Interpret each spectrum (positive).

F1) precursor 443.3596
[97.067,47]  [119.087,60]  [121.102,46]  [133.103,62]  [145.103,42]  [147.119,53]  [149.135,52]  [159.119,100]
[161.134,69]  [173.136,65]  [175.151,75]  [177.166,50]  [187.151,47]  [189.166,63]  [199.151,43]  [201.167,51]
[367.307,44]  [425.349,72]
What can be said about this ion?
Neutral losses: H2O to 425.349. Small ions: 121.102 C9H13+. No formula scored well. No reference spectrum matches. RT 396 s.

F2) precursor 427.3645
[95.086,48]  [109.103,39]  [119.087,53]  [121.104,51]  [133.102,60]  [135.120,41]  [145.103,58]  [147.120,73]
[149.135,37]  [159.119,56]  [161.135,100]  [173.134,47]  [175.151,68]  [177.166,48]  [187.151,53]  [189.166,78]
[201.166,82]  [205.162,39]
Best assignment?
Small ions: 133.102 C10H13+, 95.086 C7H11+. No formula scored well. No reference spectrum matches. RT 397 s.

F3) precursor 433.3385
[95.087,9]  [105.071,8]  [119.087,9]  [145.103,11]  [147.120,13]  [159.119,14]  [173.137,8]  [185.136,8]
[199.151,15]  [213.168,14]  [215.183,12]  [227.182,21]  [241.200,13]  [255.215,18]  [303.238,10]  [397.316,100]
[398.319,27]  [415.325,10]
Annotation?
Neutral losses: 2 H2O to 397.316. Small ions: 105.071 C8H9+, 95.087 C7H11+. No formula scored well. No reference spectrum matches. RT 397 s.

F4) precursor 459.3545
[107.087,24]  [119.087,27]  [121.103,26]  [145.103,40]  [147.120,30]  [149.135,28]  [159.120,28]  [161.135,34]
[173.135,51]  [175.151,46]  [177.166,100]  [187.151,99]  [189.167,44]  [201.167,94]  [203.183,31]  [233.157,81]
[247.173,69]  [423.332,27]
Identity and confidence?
Neutral losses: 2 H2O to 423.332. No formula scored well. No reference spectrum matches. RT 398 s.

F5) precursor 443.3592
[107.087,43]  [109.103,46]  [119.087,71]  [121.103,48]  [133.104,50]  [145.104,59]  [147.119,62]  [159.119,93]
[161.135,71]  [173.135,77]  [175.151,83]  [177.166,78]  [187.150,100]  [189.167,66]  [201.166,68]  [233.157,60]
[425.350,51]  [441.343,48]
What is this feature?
Neutral losses: H2O to 425.350. No formula scored well. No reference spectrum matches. RT 398 s.

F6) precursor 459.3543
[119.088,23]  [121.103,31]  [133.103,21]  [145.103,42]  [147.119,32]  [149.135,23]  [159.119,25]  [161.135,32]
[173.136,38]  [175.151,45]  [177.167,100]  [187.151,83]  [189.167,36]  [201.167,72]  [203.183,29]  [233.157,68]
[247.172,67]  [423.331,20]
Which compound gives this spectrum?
No formula scored well. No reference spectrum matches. RT 400 s.

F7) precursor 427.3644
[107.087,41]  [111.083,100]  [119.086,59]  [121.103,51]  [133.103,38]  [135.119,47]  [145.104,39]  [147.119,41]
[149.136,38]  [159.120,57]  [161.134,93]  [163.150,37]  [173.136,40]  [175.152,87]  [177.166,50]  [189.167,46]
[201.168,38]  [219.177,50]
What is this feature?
Small ions: 119.086 C9H11+. No formula scored well. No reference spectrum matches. RT 401 s.

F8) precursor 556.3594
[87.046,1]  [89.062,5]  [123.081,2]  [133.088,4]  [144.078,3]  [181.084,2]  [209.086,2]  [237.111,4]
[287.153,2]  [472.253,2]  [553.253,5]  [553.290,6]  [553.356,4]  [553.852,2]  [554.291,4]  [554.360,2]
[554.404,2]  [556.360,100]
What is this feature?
Small ions: 123.081 C8H11O+. No formula scored well. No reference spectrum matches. RT 407 s.

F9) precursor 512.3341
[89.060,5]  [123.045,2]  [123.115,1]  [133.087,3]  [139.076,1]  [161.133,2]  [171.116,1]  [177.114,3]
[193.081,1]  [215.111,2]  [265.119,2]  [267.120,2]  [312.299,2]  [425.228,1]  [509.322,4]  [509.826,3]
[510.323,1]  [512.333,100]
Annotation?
Small ions: 161.133 C12H17+, 89.060 C4H9O2+. Often a marker: 89.060 (polyethylene glycol unit); isomers are possible. No formula scored well. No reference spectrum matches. RT 407 s.

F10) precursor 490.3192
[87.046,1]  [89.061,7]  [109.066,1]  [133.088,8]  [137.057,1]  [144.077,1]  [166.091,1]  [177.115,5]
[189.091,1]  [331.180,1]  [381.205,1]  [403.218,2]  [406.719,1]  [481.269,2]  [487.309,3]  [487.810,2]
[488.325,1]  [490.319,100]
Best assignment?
Small ions: 109.066 C7H9O+, 89.061 C4H9O2+. Often a marker: 89.061 (polyethylene glycol unit); isomers are possible. No formula scored well. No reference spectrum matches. RT 409 s.

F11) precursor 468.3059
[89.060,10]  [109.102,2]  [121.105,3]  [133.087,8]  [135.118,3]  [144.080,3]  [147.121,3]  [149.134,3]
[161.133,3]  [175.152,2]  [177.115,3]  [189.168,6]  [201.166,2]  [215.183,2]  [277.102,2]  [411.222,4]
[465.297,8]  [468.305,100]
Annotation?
Small ions: 161.133 C12H17+, 149.134 C11H17+, 135.118 C10H15+, 109.102 C8H13+, 89.060 C4H9O2+. Often a marker: 89.060 (polyethylene glycol unit); isomers are possible. No formula scored well. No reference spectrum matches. RT 410 s.

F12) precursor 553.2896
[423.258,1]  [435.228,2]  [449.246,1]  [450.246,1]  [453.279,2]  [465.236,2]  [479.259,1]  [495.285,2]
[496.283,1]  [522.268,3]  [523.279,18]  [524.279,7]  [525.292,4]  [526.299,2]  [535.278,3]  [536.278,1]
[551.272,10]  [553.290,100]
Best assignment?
Neutral losses: H2O to 535.278, CH2O to 523.279. No formula scored well. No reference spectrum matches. RT 412 s.

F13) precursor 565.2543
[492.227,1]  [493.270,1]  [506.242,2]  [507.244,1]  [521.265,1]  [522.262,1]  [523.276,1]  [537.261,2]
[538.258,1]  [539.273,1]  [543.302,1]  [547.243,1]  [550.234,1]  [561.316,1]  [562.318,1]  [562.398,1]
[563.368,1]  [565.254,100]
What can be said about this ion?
Neutral losses: H2O to 547.243, CO to 537.261, CO2 to 521.265. No formula scored well. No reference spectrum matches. RT 418 s.

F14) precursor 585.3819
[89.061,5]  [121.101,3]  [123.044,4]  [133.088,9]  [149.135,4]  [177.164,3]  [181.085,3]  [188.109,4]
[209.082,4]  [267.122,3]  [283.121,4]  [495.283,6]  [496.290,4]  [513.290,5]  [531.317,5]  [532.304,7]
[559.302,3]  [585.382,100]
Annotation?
Small ions: 121.101 C9H13+. No formula scored well. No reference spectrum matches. RT 427 s.

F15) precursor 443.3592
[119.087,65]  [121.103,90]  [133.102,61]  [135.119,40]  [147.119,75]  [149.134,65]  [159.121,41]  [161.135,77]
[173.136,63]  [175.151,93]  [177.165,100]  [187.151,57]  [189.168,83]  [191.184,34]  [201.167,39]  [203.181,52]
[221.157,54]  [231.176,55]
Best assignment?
Small ions: 133.102 C10H13+. No formula scored well. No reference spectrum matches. RT 430 s.

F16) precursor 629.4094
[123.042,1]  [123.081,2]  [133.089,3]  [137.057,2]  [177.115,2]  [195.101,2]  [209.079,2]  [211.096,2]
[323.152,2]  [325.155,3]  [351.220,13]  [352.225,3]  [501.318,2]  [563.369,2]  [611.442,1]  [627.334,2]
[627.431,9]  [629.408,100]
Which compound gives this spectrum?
Small ions: 123.081 C8H11O+. No formula scored well. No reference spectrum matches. RT 433 s.

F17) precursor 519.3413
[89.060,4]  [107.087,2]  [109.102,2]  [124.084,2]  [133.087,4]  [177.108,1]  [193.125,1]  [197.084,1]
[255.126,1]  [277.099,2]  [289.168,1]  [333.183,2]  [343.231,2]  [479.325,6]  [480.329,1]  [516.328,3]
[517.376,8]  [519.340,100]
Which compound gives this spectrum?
Small ions: 133.087 C6H13O3+, 109.102 C8H13+, 107.087 C8H11+, 89.060 C4H9O2+. Often a marker: 133.087 (polyethylene glycol unit), 89.060 (polyethylene glycol unit); isomers are possible. No formula scored well. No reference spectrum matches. RT 434 s.

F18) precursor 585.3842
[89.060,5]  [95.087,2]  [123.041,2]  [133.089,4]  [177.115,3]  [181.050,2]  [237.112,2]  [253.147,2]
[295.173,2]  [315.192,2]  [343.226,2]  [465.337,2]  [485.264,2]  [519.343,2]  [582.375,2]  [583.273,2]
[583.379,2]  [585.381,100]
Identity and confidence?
Small ions: 89.060 C4H9O2+. Often a marker: 89.060 (polyethylene glycol unit); isomers are possible. No formula scored well. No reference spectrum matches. RT 435 s.

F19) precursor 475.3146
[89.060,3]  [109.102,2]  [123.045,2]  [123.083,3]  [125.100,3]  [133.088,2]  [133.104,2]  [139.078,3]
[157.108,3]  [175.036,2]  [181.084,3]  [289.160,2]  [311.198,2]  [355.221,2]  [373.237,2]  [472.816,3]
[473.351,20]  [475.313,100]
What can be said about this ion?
Small ions: 123.045 C7H7O2+, 109.102 C8H13+, 89.060 C4H9O2+. No formula scored well. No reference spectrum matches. RT 436 s.

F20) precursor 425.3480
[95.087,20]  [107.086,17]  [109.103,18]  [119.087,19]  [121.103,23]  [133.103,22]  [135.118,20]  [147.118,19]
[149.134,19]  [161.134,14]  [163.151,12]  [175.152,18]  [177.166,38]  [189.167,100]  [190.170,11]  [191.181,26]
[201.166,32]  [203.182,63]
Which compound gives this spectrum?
Small ions: 135.118 C10H15+, 121.103 C9H13+, 107.086 C8H11+. No formula scored well. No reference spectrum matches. RT 442 s.

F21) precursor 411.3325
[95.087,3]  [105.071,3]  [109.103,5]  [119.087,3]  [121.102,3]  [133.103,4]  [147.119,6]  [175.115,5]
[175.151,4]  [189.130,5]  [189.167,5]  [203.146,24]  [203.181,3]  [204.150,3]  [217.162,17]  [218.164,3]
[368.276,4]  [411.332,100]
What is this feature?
Small ions: 133.103 C10H13+, 121.102 C9H13+, 119.087 C9H11+. No formula scored well. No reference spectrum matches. RT 447 s.

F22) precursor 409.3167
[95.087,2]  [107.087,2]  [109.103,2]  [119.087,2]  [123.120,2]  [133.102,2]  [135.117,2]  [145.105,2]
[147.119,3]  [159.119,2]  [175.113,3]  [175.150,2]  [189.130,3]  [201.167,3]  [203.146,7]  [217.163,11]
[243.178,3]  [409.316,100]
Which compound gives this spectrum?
Small ions: 135.117 C10H15+, 133.102 C10H13+, 119.087 C9H11+, 109.103 C8H13+, 107.087 C8H11+. No formula scored well. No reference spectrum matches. RT 460 s.

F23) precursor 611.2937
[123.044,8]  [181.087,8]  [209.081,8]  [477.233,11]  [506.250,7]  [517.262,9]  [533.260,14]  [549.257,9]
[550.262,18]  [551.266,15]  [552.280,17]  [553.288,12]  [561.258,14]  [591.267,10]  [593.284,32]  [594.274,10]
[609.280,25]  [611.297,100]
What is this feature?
Neutral losses: H2O to 593.284. No formula scored well. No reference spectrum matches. RT 473 s.

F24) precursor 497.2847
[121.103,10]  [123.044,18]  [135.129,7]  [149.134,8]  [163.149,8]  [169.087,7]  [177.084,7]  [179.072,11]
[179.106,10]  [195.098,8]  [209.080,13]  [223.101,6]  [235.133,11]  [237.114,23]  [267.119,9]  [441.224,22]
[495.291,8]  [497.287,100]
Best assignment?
Neutral losses: C4H8 to 441.224. Small ions: 163.149 C12H19+. No formula scored well. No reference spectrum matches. RT 482 s.

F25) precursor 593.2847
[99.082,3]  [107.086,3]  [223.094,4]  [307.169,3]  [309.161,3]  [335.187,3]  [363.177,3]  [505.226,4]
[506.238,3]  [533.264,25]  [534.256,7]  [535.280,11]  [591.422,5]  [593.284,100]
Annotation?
Neutral losses: C2H4O2 to 533.264. Small ions: 107.086 C8H11+. No formula scored well. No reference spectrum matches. RT 493 s.

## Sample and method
Sample origin: Ceratotherium simum simum
Mass spectrometer: maXis
Preparation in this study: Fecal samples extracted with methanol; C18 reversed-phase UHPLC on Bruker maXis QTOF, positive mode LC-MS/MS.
Extract: methanol
Method: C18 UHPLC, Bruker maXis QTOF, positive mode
Material: feces
Data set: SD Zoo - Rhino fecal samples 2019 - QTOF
Tags: rhino, transition, fecal metabolome
Repository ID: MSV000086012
